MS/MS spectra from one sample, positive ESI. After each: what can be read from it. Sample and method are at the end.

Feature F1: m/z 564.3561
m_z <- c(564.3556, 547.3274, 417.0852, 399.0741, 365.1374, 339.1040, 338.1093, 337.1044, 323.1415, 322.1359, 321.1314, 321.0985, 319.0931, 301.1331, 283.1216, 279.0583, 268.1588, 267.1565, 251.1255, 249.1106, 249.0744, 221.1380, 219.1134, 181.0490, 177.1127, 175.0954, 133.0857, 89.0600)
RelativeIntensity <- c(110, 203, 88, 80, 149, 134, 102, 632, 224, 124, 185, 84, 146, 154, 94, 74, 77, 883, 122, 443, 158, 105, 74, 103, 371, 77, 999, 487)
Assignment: Likely dodecaethylene glycol, OCCOCCOCCOCCOCCOCCOCCOCCOCCOCCOCCOCCO (C24H50O13, [M+NH4]+). Class: Organooxygen compounds. Estimated probability 0.80. RT 3.3 min.
Structure candidates for C24H50O13 [M+NH4]+, most likely first: dodecaethylene glycol, OCCOCCOCCOCCOCCOCCOCCOCCOCCOCCOCCOCCO: 80%; none of these: 20%
Peak assignments: 89.0600 = C4H9O2+ from *CCOCCO; 133.0857 = C6H13O3+ from *CCOCCOCCO; 175.0954 = C8H15O4+; 177.1127 = C8H17O4+ from *CCOCCOCCOCCO; 181.0490 = C9H9O4+; 221.1380 = C10H21O5+ from *CCOCCOCCOCCOCCO; 249.0744 = C13H13O5+; 249.1106 = C14H17O4+; 251.1255 = C14H19O4+; 267.1565 = C15H23O4+; 279.0583 = C6H15O12+; 547.3274 = C24H51O13+ (loss of NH3); 564.3556 = C24H54NO13+ precursor

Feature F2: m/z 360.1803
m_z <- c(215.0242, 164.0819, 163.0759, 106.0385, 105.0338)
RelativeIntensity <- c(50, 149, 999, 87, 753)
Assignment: Tentatively Di(propylene glycol) dibenzoate, CC(COCC(C)OC(=O)c1ccccc1)OC(=O)c1ccccc1 (C20H22O5, [M+NH4]+). Class: Benzene and substituted derivatives. Estimated probability 0.63. RT 4.9 min.
Structure candidates for C20H22O5 [M+NH4]+, most likely first: Di(propylene glycol) dibenzoate, CC(COCC(C)OC(=O)c1ccccc1)OC(=O)c1ccccc1: 63%; 2-(2-benzoyloxypropoxy)propyl benzoate, CC(COC(=O)c1ccccc1)OCC(C)OC(=O)c1ccccc1: 14%; 2-(1-benzoyloxypropan-2-yloxy)propyl benzoate, CC(COC(=O)c1ccccc1)OC(C)COC(=O)c1ccccc1: 6%; 3-(3-benzoyloxypropoxy)propyl benzoate, O=C(OCCCOCCCOC(=O)c1ccccc1)c1ccccc1: 4%; none of these: 13%
Peak assignments: 105.0338 = C7H5O+; 163.0759 = C10H11O2+

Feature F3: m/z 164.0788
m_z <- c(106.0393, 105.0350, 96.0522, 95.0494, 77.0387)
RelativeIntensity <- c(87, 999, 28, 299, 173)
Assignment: Composition C10H11O2+; not identified further. The selected precursor is its M+1 isotope peak. Estimated probability 0.97. RT 4.5 min.

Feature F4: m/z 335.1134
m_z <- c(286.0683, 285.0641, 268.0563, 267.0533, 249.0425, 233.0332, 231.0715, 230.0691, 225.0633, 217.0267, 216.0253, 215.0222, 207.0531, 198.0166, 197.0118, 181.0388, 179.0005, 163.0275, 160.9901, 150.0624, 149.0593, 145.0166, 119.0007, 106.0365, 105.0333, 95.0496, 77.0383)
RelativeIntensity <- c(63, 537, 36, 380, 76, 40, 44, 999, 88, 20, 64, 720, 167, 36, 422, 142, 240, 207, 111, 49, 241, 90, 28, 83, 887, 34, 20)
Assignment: Likely metal adduct ion. Estimated probability 0.52. RT 3.7 min.

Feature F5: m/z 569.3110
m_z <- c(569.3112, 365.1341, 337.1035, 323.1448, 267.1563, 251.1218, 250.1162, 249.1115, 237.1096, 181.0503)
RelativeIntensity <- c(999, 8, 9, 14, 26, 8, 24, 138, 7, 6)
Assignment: Likely dodecaethylene glycol, OCCOCCOCCOCCOCCOCCOCCOCCOCCOCCOCCOCCO (C24H50O13, [M+Na]+). Another ion of the same compound would help confirm this. Estimated probability 0.74. RT 3.3 min.
Peak assignments: 181.0503 = C9H9O4+; 569.3112 = C24H50NaO13+ precursor

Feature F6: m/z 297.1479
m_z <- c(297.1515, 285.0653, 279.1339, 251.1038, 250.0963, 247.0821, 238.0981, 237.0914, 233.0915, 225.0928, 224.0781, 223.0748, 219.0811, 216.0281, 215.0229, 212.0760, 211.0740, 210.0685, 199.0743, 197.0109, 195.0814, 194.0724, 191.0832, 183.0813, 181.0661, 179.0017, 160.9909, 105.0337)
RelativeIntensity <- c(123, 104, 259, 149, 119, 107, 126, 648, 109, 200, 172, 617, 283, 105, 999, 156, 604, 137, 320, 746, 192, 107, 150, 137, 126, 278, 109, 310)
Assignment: Likely formula C19H20O3 ([M+H]+, ion C19H21O3+). Estimated probability 0.92. RT 3.8 min.
Structure candidates, most likely first: acerogenin E, O=C1CCCCc2ccc(O)c(c2)-c2cc(ccc2O)CC1 as [M+H]+: 9%; Oc1ccc2cc1-c1cc(ccc1O)CCC(O)CC(O)CC2 as [M+H-H2O]+: 4%; none of these: 87%
Peak assignments: 105.0337 = C7H5O+; 181.0661 = C13H9O+; 183.0813 = C13H11O+; 195.0814 = C14H11O+; 199.0743 = C13H11O2+ (loss of C6H10O); 211.0740 = C14H11O2+ (loss of C5H10O); 219.0811 = C16H11O+ (loss of C3H10O2); 223.0748 = C15H11O2+ (loss of C4H10O); 225.0928 = C15H13O2+ (loss of C4H8O); 237.0914 = C16H13O2+ (loss of C3H8O); 297.1515 = C19H21O3+ precursor

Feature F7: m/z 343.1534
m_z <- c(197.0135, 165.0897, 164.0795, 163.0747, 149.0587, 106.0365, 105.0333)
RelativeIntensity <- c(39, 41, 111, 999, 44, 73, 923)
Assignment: Tentatively Di(propylene glycol) dibenzoate, CC(COCC(C)OC(=O)c1ccccc1)OC(=O)c1ccccc1 (C20H22O5, [M+H]+). Class: Benzene and substituted derivatives. Estimated probability 0.61. RT 4.8 min.
Structure candidates for C20H22O5 [M+H]+, most likely first: Di(propylene glycol) dibenzoate, CC(COCC(C)OC(=O)c1ccccc1)OC(=O)c1ccccc1: 61%; 2-(2-benzoyloxypropoxy)propyl benzoate, CC(COC(=O)c1ccccc1)OCC(C)OC(=O)c1ccccc1: 11%; 3-(3-benzoyloxypropoxy)propyl benzoate, O=C(OCCCOCCCOC(=O)c1ccccc1)c1ccccc1: 10%; 2-(1-benzoyloxypropan-2-yloxy)propyl benzoate, CC(COC(=O)c1ccccc1)OC(C)COC(=O)c1ccccc1: 9%; none of these: 9%
Peak assignments: 105.0333 = C7H5O+; 149.0587 = C9H9O2+; 163.0747 = C10H11O2+; 165.0897 = C10H13O2+

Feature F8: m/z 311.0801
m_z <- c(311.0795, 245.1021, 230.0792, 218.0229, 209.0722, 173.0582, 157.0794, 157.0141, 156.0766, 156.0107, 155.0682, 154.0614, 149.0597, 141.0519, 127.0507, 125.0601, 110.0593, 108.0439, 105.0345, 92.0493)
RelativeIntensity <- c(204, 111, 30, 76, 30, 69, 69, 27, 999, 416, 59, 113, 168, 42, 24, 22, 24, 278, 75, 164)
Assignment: Likely Sulfadimethoxine, COc1cc(NS(=O)(=O)c2ccc(N)cc2)nc(OC)n1 (C12H14N4O4S, [M+H]+). Class: Benzene and substituted derivatives. Estimated probability 0.78. RT 3.8 min.
Structure candidates for C12H14N4O4S [M+H]+, most likely first: Sulfadimethoxine, COc1cc(NS(=O)(=O)c2ccc(N)cc2)nc(OC)n1: 78%; sulphamoprine, COc1cc(OC)nc(NS(=O)(=O)c2ccc(N)cc2)n1: 9%; Sulfadoxine, COc1ncnc(NS(=O)(=O)c2ccc(N)cc2)c1OC: 5%; none of these: 8%
Peak assignments: 92.0493 = C6H6N+ from *c1ccc(N)cc1; 105.0345 = C7H5O+; 108.0439 = C6H6NO+; 149.0597 = C9H9O2+; 154.0614 = C6H8N3O2+ from *Nc1cc(OC)nc(OC)n1; 156.0107 = C6H6NO2S+ from *S(=O)(=O)c1ccc(N)cc1; 156.0766 = C6H10N3O2+ from *Nc1cc(OC)nc(OC)n1; 218.0229 = C6H8N3O4S+ from *S(=O)(=O)Nc1cc(OC)nc(OC)n1; 245.1021 = C12H13N4O2+ (loss of H2O2S); 311.0795 = C12H15N4O4S+ precursor

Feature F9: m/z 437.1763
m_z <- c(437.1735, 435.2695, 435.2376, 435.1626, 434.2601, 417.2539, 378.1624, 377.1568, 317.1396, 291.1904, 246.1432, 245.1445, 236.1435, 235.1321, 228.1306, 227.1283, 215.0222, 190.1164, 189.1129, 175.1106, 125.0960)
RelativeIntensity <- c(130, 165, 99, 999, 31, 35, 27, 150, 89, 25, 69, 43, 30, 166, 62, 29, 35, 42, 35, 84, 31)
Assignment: Ion formula probably C20H30NaO9+. RT 4.8 min.

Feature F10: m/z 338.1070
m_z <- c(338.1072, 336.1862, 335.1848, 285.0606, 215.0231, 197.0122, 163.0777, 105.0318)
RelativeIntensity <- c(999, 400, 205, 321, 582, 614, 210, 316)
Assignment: Ion formula probably C18H18NaO5+. The selected precursor is its M+1 isotope peak. RT 3.9 min.

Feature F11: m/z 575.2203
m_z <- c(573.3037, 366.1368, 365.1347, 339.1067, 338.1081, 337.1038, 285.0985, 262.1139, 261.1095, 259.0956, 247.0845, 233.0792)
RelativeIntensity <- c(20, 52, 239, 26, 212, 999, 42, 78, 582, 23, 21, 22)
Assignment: Ion formula probably C31H36NaO9+. Estimated probability 0.60. RT 5.0 min.
Peak assignments: 261.1095 = C13H18NaO4+; 285.0985 = C13H17O7+

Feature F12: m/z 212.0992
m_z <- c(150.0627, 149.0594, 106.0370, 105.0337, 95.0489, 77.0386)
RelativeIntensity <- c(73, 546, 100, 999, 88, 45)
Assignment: Tentatively 2-(2-Hydroxyethoxy)ethyl benzoate, O=C(OCCOCCO)c1ccccc1 (C11H14O4, [M+H]+). Class: Benzene and substituted derivatives. The selected precursor is its M+1 isotope peak. Estimated probability 0.70. RT 3.7 min.

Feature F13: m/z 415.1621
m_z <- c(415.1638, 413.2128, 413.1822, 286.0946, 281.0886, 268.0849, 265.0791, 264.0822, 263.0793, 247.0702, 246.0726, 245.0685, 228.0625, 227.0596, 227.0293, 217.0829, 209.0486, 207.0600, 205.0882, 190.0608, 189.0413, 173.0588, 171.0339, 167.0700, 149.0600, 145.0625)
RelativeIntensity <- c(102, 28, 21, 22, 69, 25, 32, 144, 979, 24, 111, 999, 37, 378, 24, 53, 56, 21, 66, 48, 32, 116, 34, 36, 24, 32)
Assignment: Ion formula probably C19H27O10+. Possibly formed in the source. Estimated probability 0.56. RT 3.5 min.
Peak assignments: 173.0588 = C11H9O2+; 205.0882 = C12H13O3+; 245.0685 = C10H13O7+; 263.0793 = C10H15O8+; 281.0886 = C10H17O9+; 415.1638 = C19H27O10+ precursor

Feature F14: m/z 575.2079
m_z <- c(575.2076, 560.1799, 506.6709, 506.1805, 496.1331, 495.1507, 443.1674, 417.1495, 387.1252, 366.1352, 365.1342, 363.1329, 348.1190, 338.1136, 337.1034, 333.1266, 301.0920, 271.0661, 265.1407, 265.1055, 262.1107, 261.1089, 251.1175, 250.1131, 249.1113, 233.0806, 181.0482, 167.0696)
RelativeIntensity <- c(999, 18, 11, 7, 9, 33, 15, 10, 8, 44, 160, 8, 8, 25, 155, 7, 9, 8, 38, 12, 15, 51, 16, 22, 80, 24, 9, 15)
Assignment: [M+Na]+ of C27H36O12; probably Lyoniside, COc1cc(C2c3c(cc(OC)c(O)c3OC)CC(CO)C2COC2OCC(O)C(O)C2O)cc(OC)c1O or a near isomer. This scan alone may not settle the call. Estimated probability 0.74. RT 3.3 min.
Structure candidates for C27H36O12 [M+Na]+, most likely first: Lyoniside, COc1cc(C2c3c(cc(OC)c(O)c3OC)CC(CO)C2COC2OCC(O)C(O)C2O)cc(OC)c1O: 23%; COc1cc(C2c3c(cc(OC)c(OC4OCC(O)C(O)C4O)c3OC)CC(CO)C2CO)cc(OC)c1O: 4%; none of these: 73%
Peak assignments: 261.1089 = C13H18NaO4+; 265.1407 = C13H22NaO4+; 271.0661 = C8H15O10+; 337.1034 = C18H18NaO5+; 365.1342 = C20H22NaO5+; 417.1495 = C20H26NaO8+; 443.1674 = C22H28NaO8+; 575.2076 = C27H36NaO12+ precursor

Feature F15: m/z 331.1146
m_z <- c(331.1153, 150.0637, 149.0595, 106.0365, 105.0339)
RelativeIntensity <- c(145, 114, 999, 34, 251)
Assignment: Likely formula C16H20O6 ([M+Na]+, ion C16H20NaO6+). Estimated probability 0.84. RT 4.8 min.
Structure candidates for C16H20O6 [M+Na]+, most likely first: 2-[2-(2-prop-2-enoyloxyethoxy)ethoxy]ethyl benzoate, C=CC(=O)OCCOCCOCCOC(=O)c1ccccc1: 9%; CCOC(=O)CC1(C2(c3ccccc3)OCCO2)OCCO1: 8%; none of these: 83%
Peak assignments: 105.0339 = C7H5O+; 331.1153 = C16H20NaO6+ precursor

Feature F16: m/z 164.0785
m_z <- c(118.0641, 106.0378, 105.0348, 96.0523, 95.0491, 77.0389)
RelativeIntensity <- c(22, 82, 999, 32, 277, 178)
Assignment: Composition C10H11O2+; not identified further. The selected precursor is its M+1 isotope peak. Estimated probability 0.97. RT 4.4 min.

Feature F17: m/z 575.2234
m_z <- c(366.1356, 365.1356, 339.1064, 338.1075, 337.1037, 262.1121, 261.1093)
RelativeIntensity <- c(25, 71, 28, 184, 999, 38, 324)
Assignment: Ion formula probably C31H36NaO9+. Estimated probability 0.60. RT 4.4 min.
Peak assignments: 261.1093 = C13H18NaO4+

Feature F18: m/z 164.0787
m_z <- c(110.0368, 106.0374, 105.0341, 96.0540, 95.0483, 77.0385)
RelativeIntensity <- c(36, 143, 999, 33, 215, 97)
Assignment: Composition C10H11O2+; not identified further. The selected precursor is its M+1 isotope peak. Estimated probability 0.97. RT 4.4 min.

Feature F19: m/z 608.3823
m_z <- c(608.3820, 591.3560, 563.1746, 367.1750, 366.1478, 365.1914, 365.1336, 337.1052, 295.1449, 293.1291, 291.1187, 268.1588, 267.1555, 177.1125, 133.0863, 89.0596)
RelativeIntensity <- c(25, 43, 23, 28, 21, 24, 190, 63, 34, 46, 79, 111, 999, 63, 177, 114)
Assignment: Ion formula probably C26H58NO14+. Much of the strong signal is not assigned to this ion. RT 3.4 min.

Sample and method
Sample origin: Homo sapiens
Instrument: maXis
Preparation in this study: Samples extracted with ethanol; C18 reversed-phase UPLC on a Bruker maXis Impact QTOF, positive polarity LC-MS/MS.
Method: C18 RP-UPLC maXis Impact positive mode
Material: skin swab
Clinical group: healthy late preterm infant
Keywords: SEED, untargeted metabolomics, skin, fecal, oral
